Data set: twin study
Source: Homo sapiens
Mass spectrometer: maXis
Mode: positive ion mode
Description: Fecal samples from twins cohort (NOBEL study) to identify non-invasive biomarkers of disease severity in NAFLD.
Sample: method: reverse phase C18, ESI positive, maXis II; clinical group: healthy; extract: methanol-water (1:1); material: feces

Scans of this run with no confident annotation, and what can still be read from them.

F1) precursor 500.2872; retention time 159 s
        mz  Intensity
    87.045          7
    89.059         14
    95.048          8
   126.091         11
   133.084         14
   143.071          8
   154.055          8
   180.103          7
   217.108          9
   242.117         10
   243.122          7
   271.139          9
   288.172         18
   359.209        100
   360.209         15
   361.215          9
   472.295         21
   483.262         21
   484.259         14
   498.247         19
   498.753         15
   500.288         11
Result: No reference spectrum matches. No formula scored well. Precursor loses NH3 to 483.262. By mass alone: 89.059 C4H9O2+.

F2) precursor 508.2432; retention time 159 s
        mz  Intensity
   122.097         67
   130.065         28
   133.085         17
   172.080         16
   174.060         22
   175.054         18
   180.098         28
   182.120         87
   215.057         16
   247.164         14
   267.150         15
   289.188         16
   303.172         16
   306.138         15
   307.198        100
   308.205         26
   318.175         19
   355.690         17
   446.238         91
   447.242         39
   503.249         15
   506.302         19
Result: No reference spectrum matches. No formula scored well. By mass alone: 130.065 C9H8N+, 122.097 C8H12N+.

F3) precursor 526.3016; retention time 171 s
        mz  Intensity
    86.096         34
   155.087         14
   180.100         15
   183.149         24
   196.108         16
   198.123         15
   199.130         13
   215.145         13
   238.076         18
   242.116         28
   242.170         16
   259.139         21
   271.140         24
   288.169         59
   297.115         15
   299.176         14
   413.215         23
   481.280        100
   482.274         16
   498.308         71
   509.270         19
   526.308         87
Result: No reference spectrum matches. No formula scored well. Precursor loses CO to 498.308, CH3NO to 481.280. By mass alone: 86.096 C5H12N+.

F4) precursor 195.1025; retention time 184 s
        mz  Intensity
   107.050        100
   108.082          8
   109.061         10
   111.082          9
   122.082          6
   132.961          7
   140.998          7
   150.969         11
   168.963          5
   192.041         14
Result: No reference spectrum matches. No formula scored well.
